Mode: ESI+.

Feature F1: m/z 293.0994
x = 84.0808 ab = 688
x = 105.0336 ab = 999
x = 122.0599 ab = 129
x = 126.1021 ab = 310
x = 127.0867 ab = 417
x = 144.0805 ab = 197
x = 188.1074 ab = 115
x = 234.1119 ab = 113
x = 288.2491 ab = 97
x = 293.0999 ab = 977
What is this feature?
Tentative formulas, best first: C11H13N6O4+ 0.76. Top candidate: [M+H]+ of C11H12N6O4. Assuming C11H13N6O4+: assigned ions: 122.0599 C7H8NO+, 105.0336 C7H5O+, 84.0808 C5H10N+. Retention 1.8 min.

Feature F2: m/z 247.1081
x = 58.0656 ab = 271 assignment = C3H8N+
x = 84.0808 ab = 480 assignment = C5H10N+
x = 112.1120 ab = 999
x = 119.0491 ab = 543 assignment = C8H7O+
x = 120.0571 ab = 291 assignment = C8H8O+•
x = 129.1385 ab = 599
x = 146.0361 ab = 919 assignment = C9H6O2+•
x = 155.1178 ab = 707
x = 203.0939 ab = 414 assignment = C12H13NO2+•
x = 210.1017 ab = 464
Which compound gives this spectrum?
Tentative composition C13H15N2O3+. (p = 0.54). Retention 2.7 min.

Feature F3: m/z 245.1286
x = 86.0965 ab = 467 assignment = C5H12N+
x = 115.0497 ab = 63 assignment = C4H7N2O2+
x = 121.0646 ab = 107 assignment = C8H9O+
x = 145.0756 ab = 55 assignment = C9H9N2+
x = 159.0908 ab = 62 assignment = C10H11N2+
x = 185.1070 ab = 159 assignment = C12H13N2+
x = 202.1345 ab = 88
x = 227.1180 ab = 114 assignment = C14H15N2O+
x = 228.1129 ab = 565
x = 245.1276 ab = 999 assignment = precursor
Annotation?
Tentative composition C14H17N2O2+. (p = 0.75). Retention 2.0 min.

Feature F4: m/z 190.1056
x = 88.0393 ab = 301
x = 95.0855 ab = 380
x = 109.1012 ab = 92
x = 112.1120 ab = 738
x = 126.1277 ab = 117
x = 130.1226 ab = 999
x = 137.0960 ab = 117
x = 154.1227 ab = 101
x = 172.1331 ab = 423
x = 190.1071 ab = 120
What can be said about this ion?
Tentative composition C11H13N2O+. What was isolated is the M+1 isotope of that ion. Retention 1.8 min.

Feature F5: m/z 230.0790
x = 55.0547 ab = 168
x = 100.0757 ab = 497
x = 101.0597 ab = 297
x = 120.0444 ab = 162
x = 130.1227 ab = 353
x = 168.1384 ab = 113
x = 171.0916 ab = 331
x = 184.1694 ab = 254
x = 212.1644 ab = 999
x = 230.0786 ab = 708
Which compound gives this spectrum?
Tentative composition C11H13NNaO3+. This ion alone may not settle the call. Retention 2.6 min.

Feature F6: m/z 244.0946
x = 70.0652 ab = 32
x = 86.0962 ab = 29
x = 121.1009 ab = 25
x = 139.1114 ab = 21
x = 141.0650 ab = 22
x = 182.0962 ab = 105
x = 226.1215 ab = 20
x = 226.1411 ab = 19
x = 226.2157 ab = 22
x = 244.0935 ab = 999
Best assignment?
Composition C12H15NNaO3+; not identified further. This ion alone may not settle the call. Retention 2.8 min.

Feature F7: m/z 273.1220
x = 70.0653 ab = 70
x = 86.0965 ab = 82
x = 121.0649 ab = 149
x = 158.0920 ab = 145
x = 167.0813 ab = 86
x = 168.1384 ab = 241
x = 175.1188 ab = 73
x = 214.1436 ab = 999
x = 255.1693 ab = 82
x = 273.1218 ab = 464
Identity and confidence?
Low-mass fragments fit 167.0813 C8H11N2O2+, 121.0649 C8H9O+, 86.0965 C5H12N+, 70.0653 C4H8N+. Retention 1.9 min.

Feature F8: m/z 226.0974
x = 83.0605 ab = 731 assignment = C4H7N2+
x = 84.0446 ab = 31
x = 84.0809 ab = 18
x = 112.1120 ab = 54
x = 118.0652 ab = 48 assignment = C8H8N+
x = 127.0502 ab = 786
x = 132.0524 ab = 18
x = 144.0444 ab = 512 assignment = C9H6NO+
x = 208.1525 ab = 167
x = 226.0972 ab = 999 assignment = precursor
Best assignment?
Likely formula C13H11N3O ([M+H]+, ion C13H12N3O+). (p = 0.96). Retention 2.5 min.
Candidates for C13H11N3O [M+H]+, with the chance of each: 1H-indol-3-yl-(1-methylimidazol-2-yl)methanone, Cn1ccnc1C(=O)c1c[nH]c2ccccc12 0.15; Cc1c[nH]c(C(=O)c2c[nH]c3ccccc23)n1 (in silico) 0.03; other 0.82

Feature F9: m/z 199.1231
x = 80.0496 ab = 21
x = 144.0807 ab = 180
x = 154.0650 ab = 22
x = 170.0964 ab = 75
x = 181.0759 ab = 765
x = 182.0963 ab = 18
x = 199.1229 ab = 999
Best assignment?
Tentative composition C13H15N2+. Retention 2.4 min.

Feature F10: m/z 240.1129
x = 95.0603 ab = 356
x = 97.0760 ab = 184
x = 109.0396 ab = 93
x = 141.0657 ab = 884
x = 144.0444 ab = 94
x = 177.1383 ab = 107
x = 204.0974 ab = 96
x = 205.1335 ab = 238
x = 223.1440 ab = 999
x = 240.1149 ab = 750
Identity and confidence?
Tentative composition C14H14N3O+. This scan alone may not settle the call. Retention 2.7 min.

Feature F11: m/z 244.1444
x = 95.0602 ab = 79 assignment = C5H7N2+
x = 96.0443 ab = 191 assignment = C5H6NO+
x = 103.0541 ab = 124 assignment = C8H7+
x = 105.0335 ab = 174 assignment = C7H5O+
x = 107.0490 ab = 83 assignment = C7H7O+
x = 123.0916 ab = 635 assignment = C7H11N2+
x = 131.0490 ab = 168 assignment = C9H7O+
x = 184.1334 ab = 151
x = 226.1424 ab = 72
x = 244.1441 ab = 999 assignment = precursor
Annotation?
Likely formula C14H17N3O ([M+H]+, ion C14H18N3O+). (p = 0.80). Retention 2.2 min.

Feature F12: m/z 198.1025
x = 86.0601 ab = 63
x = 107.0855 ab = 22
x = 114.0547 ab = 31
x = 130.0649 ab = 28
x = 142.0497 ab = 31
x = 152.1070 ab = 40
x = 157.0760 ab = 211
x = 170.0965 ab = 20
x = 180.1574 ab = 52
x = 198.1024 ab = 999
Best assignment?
Tentative composition C12H12N3+. Retention 2.6 min.

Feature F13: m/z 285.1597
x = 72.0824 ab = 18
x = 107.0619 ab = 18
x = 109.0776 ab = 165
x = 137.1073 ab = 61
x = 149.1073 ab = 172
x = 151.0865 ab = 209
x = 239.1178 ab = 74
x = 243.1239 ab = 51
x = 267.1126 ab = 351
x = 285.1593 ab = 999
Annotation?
Likely formula C17H20N2O2 ([M+H]+, ion C17H21N2O2+). Retention 2.9 min.

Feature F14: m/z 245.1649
x = 70.0654 ab = 999 assignment = C4H8N+
x = 120.0807 ab = 711 assignment = C8H10N+
x = 121.0647 ab = 386 assignment = C8H9O+
x = 125.1073 ab = 388 assignment = C7H13N2+
x = 151.1227 ab = 131 assignment = C9H15N2+
x = 154.0735 ab = 276
x = 172.1121 ab = 123 assignment = C12H14N+
x = 217.1334 ab = 211 assignment = C13H17N2O+
x = 227.1179 ab = 85
x = 245.1650 ab = 987 assignment = precursor
Annotation?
Tentative composition C15H21N2O+. The call may need more than this one scan. (p = 0.69). Retention 2.8 min.

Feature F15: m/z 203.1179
x = 89.0344 ab = 16
x = 105.0334 ab = 431 assignment = C7H5O+
x = 134.0599 ab = 63 assignment = C8H8NO+
x = 142.1225 ab = 20
x = 145.0836 ab = 18
x = 160.0750 ab = 17 assignment = C10H10NO+
x = 161.0707 ab = 18 assignment = C9H9N2O+
x = 185.0708 ab = 391
x = 186.0902 ab = 16
x = 203.1171 ab = 999 assignment = precursor
Annotation?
Likely formula C12H14N2O ([M+H]+, ion C12H15N2O+). (p = 0.90). Retention 2.3 min.

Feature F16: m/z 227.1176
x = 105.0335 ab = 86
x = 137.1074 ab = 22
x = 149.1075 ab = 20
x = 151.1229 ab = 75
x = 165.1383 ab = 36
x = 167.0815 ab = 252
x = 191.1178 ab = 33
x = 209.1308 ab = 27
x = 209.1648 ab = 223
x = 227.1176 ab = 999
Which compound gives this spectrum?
Tentative composition C14H15N2O+. This ion alone may not settle the call. Retention 2.1 min.

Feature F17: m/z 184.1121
x = 100.0756 ab = 64
x = 112.0756 ab = 26
x = 143.0854 ab = 19 assignment = C11H11+
x = 154.0651 ab = 17 assignment = C11H8N+
x = 155.0731 ab = 19 assignment = C11H9N+•
x = 166.1229 ab = 23
x = 168.0808 ab = 21 assignment = C12H10N+
x = 169.0885 ab = 108 assignment = C12H11N+•
x = 182.0964 ab = 35
x = 184.1119 ab = 999 assignment = precursor
Annotation?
Tentative composition C13H14N+. (p = 0.84). Retention 2.7 min.

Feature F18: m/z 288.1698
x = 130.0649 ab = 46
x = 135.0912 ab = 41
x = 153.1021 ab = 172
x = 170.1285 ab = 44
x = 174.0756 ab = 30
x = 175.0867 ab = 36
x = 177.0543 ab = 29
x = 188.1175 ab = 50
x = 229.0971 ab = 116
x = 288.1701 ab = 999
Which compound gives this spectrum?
Losses from the precursor: C3H9N to 229.0971. Tentative formulas, best first: C16H22N3O2+ 0.62. Top candidate: [M+H]+ of C16H21N3O2. Assuming C16H22N3O2+: main product ions: 229.0971 C13H13N2O2+, 188.1175 C11H14N3+, 175.0867 C10H11N2O+, 170.1285 C8H16N3O+, 153.1021 C8H13N2O+, 135.0912 C8H11N2+, 130.0649 C9H8N+. Retention 2.1 min.

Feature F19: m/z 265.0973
x = 86.0965 ab = 26
x = 95.0856 ab = 50
x = 119.0491 ab = 34 assignment = C8H7O+
x = 120.0570 ab = 24
x = 153.0407 ab = 260
x = 192.0806 ab = 23 assignment = C14H10N+
x = 219.0917 ab = 514 assignment = C15H11N2+
x = 247.0875 ab = 18
x = 247.1447 ab = 33
x = 265.0972 ab = 999 assignment = precursor
Annotation?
Likely formula C16H12N2O2 ([M+H]+, ion C16H13N2O2+). (p = 0.82). Retention 2.9 min.

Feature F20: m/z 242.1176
x = 84.0812 ab = 64 assignment = C5H10N+
x = 86.0601 ab = 48 assignment = C4H8NO+
x = 87.0442 ab = 633 assignment = C4H7O2+
x = 125.0711 ab = 83
x = 156.0808 ab = 999 assignment = C11H10N+
x = 178.1419 ab = 106
x = 206.1377 ab = 74
x = 224.0821 ab = 128
x = 224.1464 ab = 184
x = 242.1185 ab = 907 assignment = precursor
Annotation?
Tentative composition C15H16NO2+. (p = 0.86). Retention 1.9 min.

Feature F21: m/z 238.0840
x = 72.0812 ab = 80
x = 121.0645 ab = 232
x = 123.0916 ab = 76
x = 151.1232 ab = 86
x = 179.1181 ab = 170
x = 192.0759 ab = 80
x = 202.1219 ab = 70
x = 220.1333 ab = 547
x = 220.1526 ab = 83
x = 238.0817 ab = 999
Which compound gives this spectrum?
Composition C13H13NNaO2+; not identified further. This ion alone may not settle the call. Retention 2.1 min.

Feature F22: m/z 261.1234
x = 86.0601 ab = 170 assignment = C4H8NO+
x = 114.0549 ab = 50 assignment = C5H8NO2+
x = 120.0808 ab = 421 assignment = C8H10N+
x = 170.0688 ab = 51 assignment = C7H10N2O3+•
x = 170.0965 ab = 19 assignment = C12H12N+
x = 201.1682 ab = 25
x = 215.1176 ab = 33 assignment = C13H15N2O+
x = 233.1282 ab = 35 assignment = C13H17N2O2+
x = 243.1122 ab = 35 assignment = C14H15N2O2+
x = 261.1233 ab = 999 assignment = precursor
Identity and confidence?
Likely cyclo(-L-Phe-D-6-Hyp), O=C1C(Cc2ccccc2)N=C(O)C2(O)CCCN12 or a close isomer (C14H16N2O3, [M+H]+). (p = 0.73). Retention 2.4 min.
Candidates for C14H16N2O3 [M+H]+, with the chance of each: cyclo(Phe-4-Hyp), O=C1C(Cc2ccccc2)N=C(O)C2CC(O)CN12 0.30; cyclo(-L-Phe-D-6-Hyp), O=C1C(Cc2ccccc2)N=C(O)C2(O)CCCN12 0.22; O=C1NC(Cc2ccccc2)C(=O)N2CCC(O)C12 0.08; 3S-hydroxylcyclo(S-Pro-S-Phe), O=C1NC(Cc2ccccc2)C(=O)N2C(O)CCC12 0.06; other 0.34

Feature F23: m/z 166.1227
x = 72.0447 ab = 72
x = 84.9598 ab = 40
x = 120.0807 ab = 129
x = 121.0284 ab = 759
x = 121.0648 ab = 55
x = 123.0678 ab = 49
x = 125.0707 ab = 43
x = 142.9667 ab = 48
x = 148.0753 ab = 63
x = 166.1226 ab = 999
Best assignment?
Tentative composition C10H16NO+. Retention 1.9 min.

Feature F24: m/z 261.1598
x = 60.0812 ab = 356 assignment = C3H10N+
x = 121.0649 ab = 61 assignment = C8H9O+
x = 151.0391 ab = 70
x = 155.0814 ab = 789 assignment = C7H11N2O2+
x = 160.0756 ab = 758 assignment = C10H10NO+
x = 160.0872 ab = 97
x = 170.0600 ab = 56
x = 202.0861 ab = 999 assignment = C12H12NO2+
x = 243.1610 ab = 294
x = 261.1605 ab = 200 assignment = precursor
What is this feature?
[M]+ of C15H21N2O2; best candidate, uncertain: COC(=O)C(Cc1c[nH]c2ccccc12)[N+](C)(C)C. (p = 0.66). Retention 2.6 min.
Candidates for C15H21N2O2 [M]+, with the chance of each: COC(=O)C(Cc1c[nH]c2ccccc12)[N+](C)(C)C 0.66; other 0.34

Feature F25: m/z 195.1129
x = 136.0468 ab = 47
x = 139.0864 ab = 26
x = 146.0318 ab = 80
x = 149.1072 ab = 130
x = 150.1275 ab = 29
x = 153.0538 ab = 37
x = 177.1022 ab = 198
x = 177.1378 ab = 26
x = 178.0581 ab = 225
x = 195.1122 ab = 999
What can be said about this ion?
Likely formula C10H14N2O2 ([M+H]+, ion C10H15N2O2+). Retention 2.1 min.

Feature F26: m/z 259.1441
x = 100.1118 ab = 71 assignment = C6H14N+
x = 128.0817 ab = 35
x = 181.1339 ab = 88
x = 195.0915 ab = 43 assignment = C13H11N2+
x = 200.1277 ab = 48
x = 211.0865 ab = 66 assignment = C13H11N2O+
x = 241.0972 ab = 77
x = 242.1285 ab = 37
x = 244.1204 ab = 139 assignment = C14H16N2O2+•
x = 259.1441 ab = 999 assignment = precursor
What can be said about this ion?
Tentative composition C15H19N2O2+. (p = 0.73). Retention 2.0 min.

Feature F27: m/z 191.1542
x = 95.0607 ab = 10 assignment = C5H7N2+
x = 97.0284 ab = 34
x = 105.0699 ab = 11 assignment = C8H9+
x = 146.0968 ab = 22 assignment = C10H12N+
x = 147.0915 ab = 35 assignment = C9H11N2+
x = 149.0962 ab = 11
x = 149.1071 ab = 17 assignment = C9H13N2+
x = 163.0585 ab = 17
x = 173.1077 ab = 8
x = 191.1542 ab = 999 assignment = precursor
What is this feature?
Likely formula C12H18N2 ([M+H]+, ion C12H19N2+). (p = 0.88). Retention 2.0 min.

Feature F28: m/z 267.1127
x = 70.0655 ab = 27 assignment = C4H8N+
x = 121.0642 ab = 30 assignment = C8H9O+
x = 134.0595 ab = 29 assignment = C8H8NO+
x = 173.0709 ab = 517 assignment = C10H9N2O+
x = 197.1268 ab = 25
x = 221.1646 ab = 24
x = 224.1277 ab = 21
x = 249.1597 ab = 44
x = 249.1953 ab = 25
x = 267.1120 ab = 999 assignment = precursor
What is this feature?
Likely formula C16H14N2O2 ([M+H]+, ion C16H15N2O2+). (p = 0.86). Retention 2.4 min.

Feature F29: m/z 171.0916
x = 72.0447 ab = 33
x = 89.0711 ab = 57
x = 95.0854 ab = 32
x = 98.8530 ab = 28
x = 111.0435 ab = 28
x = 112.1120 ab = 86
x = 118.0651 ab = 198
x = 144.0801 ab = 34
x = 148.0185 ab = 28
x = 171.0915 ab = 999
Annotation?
Likely formula C11H10N2 ([M+H]+, ion C11H11N2+). Retention 1.8 min.

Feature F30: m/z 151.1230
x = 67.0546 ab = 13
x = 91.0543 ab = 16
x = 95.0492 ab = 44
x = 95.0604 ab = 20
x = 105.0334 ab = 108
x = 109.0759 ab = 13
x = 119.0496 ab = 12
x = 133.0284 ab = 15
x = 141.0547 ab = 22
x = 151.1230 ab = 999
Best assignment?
Tentative composition C9H15N2+. Possibly formed in the source. Retention 2.0 min.

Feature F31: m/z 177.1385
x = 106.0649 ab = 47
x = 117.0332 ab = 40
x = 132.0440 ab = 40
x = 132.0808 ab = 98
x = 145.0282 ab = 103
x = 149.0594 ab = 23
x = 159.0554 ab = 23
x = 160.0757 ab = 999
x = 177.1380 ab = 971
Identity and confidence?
Likely formula C11H16N2 ([M+H]+, ion C11H17N2+). Retention 1.8 min.

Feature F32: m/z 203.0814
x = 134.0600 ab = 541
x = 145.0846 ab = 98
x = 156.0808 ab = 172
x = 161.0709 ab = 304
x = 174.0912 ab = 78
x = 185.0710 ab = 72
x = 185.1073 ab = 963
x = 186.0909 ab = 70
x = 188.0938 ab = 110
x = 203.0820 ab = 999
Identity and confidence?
Tentative composition C11H11N2O2+. Retention 2.2 min.

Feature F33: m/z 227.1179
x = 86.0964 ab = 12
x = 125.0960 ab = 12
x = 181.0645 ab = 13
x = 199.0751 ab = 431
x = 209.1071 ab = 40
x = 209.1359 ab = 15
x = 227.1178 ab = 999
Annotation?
Composition C14H15N2O+; not identified further. This scan alone may not settle the call. Retention 3.1 min.

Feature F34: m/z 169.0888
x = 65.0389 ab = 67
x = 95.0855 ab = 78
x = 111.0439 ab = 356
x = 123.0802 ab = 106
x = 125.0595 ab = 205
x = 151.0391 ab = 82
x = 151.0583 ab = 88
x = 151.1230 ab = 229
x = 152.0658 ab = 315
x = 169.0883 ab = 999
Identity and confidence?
No confident match or formula. Retention 2.1 min.

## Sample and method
Source given for the study: environmental samples
MS platform: Q Exactive
Study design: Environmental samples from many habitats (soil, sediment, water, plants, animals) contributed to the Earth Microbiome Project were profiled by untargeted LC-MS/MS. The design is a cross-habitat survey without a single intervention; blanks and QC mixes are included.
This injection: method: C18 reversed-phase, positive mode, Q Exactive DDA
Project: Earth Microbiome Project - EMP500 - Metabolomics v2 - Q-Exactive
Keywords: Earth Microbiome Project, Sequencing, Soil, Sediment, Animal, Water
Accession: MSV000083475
